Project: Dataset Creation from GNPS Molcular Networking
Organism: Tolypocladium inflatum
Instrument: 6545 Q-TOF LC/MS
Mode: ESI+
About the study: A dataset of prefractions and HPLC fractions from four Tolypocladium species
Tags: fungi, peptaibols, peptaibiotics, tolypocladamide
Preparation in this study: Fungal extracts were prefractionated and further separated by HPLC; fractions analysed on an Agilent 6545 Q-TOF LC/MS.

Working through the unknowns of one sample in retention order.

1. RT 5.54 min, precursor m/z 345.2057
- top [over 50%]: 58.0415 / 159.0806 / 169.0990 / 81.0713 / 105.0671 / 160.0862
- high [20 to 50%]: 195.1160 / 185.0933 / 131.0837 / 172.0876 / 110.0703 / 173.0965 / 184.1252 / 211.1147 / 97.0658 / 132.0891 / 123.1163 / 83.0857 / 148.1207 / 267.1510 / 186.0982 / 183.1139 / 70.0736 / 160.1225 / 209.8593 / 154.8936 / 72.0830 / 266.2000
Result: Ion formula probably C21H29O4+. Much of the strong signal is not assigned to this ion.

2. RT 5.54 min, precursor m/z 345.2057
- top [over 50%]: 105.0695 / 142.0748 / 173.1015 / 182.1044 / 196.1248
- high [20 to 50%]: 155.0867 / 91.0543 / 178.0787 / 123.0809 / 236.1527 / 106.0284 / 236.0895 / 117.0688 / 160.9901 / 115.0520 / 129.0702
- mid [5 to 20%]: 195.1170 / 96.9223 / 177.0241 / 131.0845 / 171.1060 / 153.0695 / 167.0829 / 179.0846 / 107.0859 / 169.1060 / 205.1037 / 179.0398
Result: Ion formula probably C21H29O4+. This scan alone may not settle the call.

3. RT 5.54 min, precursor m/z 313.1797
- top [over 50%]: 313.1806 [C20H25O3+ precursor] / 159.0799 [C11H11O+ (C9H14O2 lost)]
- high [20 to 50%]: 171.1166 [C13H15+ (C7H10O3 lost)] / 160.0823
- mid [5 to 20%]: 259.1309 / 252.1502 [C18H20O+•] / 288.2010 / 267.1744 [C19H23O+ (CH2O2 lost)] / 157.1015 [C12H13+ (C8H12O3 lost)] / 293.1463 / 242.2041 / 276.1449 / 186.0984 / 146.0658 / 78.0645 / 87.0445 [C4H7O2+] / 159.1135 / 149.0932 / 260.1381 / 242.9858 / 199.1492 [C15H19+ (C5H6O3 lost)] / 185.0970 [C13H13O+ (C7H12O2 lost)] / 197.0954 [C14H13O+ (C6H12O2 lost)] / 268.1767 / 178.0879 / 261.1484 [C16H21O3+ (C4H4 lost)] / 226.0682 / 287.2074
Result: Ion formula probably C20H25O3+.

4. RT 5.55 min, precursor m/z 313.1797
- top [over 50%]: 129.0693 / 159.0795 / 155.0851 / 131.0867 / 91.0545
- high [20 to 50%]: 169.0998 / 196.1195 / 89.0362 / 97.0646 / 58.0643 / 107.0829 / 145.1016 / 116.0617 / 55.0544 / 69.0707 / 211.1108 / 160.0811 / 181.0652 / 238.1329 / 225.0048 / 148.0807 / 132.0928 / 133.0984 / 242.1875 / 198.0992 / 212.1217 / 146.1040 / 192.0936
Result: Ion formula probably C20H25O3+.

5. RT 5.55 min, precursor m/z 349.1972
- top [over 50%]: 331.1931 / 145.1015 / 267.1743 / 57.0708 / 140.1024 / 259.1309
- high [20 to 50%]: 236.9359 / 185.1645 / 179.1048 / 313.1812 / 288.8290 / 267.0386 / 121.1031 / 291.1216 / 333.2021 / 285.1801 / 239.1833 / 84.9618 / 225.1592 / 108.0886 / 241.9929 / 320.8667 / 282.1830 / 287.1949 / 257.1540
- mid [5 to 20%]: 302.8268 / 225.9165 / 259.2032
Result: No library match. Formula: undetermined. Neutral losses: CH2O2 + H2O to 285.1801. Fragments with one fitting formula: 145.1015 C11H13+.

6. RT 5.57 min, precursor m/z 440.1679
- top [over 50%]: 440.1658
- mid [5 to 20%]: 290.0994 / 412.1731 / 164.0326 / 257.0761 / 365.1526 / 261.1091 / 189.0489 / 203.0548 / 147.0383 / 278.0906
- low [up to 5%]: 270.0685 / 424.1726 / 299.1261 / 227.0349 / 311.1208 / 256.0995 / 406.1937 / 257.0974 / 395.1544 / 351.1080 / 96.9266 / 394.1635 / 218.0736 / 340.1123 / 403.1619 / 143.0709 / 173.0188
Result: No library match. Formula: undetermined. Neutral losses: CO to 412.1731, CH2O2 to 394.1635.

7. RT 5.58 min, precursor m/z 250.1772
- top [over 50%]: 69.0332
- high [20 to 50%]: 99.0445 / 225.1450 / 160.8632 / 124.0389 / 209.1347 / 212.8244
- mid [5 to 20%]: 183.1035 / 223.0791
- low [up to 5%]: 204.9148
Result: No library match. Formula: undetermined. Fragments with one fitting formula: 99.0445 C5H7O2+, 69.0332 C4H5O+.

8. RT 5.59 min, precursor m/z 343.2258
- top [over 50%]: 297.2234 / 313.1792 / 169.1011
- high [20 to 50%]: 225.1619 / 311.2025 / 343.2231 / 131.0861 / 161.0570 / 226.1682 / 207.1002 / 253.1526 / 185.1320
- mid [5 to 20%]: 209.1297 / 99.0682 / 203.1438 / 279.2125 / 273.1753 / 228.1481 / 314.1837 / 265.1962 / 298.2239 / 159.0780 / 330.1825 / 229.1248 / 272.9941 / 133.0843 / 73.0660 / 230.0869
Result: Composition C22H31O3+; not identified further. This scan alone may not settle the call.

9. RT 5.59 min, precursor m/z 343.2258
- top [over 50%]: 55.0549 [C4H7+] / 169.1016 [C13H13+ (C9H18O3 lost)] / 105.0686
- high [20 to 50%]: 141.0694 [C11H9+] / 195.1161 [C15H15+ (C7H16O3 lost)] / 73.0645 [C4H9O+] / 193.0992 / 166.0755 / 160.0834 / 235.1505 / 145.1012 [C11H13+ (C11H18O3 lost)] / 91.0539 [C7H7+]
- mid [5 to 20%]: 56.0257 / 128.0612 [C10H8+•] / 156.0869 / 250.8466 / 142.0752 / 252.1809 / 160.0275 / 195.0822 / 129.0688 / 116.0589 / 182.1033 / 67.0551 [C5H7+] / 59.0504 / 58.0428 / 143.0862 [C11H11+] / 181.0965
Result: Ion formula probably C22H31O3+. This scan alone may not settle the call.

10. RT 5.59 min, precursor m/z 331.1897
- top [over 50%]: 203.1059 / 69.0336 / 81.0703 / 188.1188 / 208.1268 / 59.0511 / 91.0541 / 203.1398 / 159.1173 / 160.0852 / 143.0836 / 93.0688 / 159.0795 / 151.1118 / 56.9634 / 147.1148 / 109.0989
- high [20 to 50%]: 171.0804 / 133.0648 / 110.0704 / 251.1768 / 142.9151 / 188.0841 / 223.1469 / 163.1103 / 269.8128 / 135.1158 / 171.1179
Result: Composition C20H27O4+; not identified further. This scan alone may not settle the call.

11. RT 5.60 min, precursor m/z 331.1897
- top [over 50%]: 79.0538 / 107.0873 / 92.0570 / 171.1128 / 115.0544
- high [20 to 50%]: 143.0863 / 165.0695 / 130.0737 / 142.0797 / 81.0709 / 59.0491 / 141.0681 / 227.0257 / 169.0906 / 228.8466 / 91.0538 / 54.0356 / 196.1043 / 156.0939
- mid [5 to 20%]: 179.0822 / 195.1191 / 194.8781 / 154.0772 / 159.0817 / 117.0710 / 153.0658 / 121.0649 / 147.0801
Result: Ion formula probably C20H27O4+. Much of the strong signal is not assigned to this ion.

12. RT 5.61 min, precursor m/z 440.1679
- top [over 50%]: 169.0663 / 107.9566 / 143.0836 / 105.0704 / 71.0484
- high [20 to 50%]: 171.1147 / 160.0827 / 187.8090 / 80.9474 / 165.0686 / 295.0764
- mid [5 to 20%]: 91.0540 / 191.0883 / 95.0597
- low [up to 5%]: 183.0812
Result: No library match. Formula: undetermined. Fragments with one fitting formula: 105.0704 C8H9+, 91.0540 C7H7+. Possible markers: 91.0540 (benzyl or tropylium).

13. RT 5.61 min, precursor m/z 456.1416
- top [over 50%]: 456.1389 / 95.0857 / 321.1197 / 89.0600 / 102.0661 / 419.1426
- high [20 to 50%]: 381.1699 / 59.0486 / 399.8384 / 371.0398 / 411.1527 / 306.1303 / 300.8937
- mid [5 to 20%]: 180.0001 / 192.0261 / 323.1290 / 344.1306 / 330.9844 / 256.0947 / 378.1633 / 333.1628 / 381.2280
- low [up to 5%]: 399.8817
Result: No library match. Formula: undetermined. Fragments with one fitting formula: 102.0661 C3H8N3O+, 95.0857 C7H11+, 89.0600 C4H9O2+. Possible markers: 89.0600 (polyethylene glycol unit).

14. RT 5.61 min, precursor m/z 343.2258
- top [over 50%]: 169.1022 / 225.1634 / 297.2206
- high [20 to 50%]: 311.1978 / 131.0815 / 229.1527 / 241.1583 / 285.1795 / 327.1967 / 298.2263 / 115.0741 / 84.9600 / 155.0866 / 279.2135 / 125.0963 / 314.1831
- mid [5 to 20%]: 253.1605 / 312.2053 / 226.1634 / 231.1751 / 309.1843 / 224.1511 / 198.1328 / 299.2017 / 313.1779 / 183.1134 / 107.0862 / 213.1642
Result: Composition C22H31O3+; not identified further. This scan alone may not settle the call.

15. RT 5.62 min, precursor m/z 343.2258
- top [over 50%]: 55.0546 [C4H7+] / 128.0627 [C10H8+•] / 142.0768 / 115.0542 [C9H7+] / 155.0855 [C12H11+ (C10H20O3 lost)]
- high [20 to 50%]: 153.0701 [C12H9+ (C10H22O3 lost)] / 169.1014 [C13H13+ (C9H18O3 lost)] / 166.0743 / 131.0838 / 120.0453 / 199.1125 [C14H15O+ (C8H16O2 lost)] / 180.0922 / 81.0705 [C6H9+] / 157.0990 / 117.0684 / 195.1207 / 69.0693 [C5H9+] / 129.0699 [C10H9+] / 85.0134 / 91.0538 [C7H7+] / 67.0528 / 193.0988 / 168.0886 / 206.1095
- mid [5 to 20%]: 73.0655 [C4H9O+] / 238.1684 / 109.0997 / 209.0929
Result: Composition C22H31O3+; not identified further. This scan alone may not settle the call.
Candidates, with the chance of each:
  Iloprost, CC#CCC(C)C(O)C=CC1C(O)CC2CC(=CCCCC(=O)O)CC21 as [M+H-H2O]+ 0.07
  C=C1C2CC(O)C3C4(C)CCC(O)C(C)(C)C4C(OC(C)=O)CC3(C2)C1O as [M+H-2H2O]+ 0.05
  other 0.88
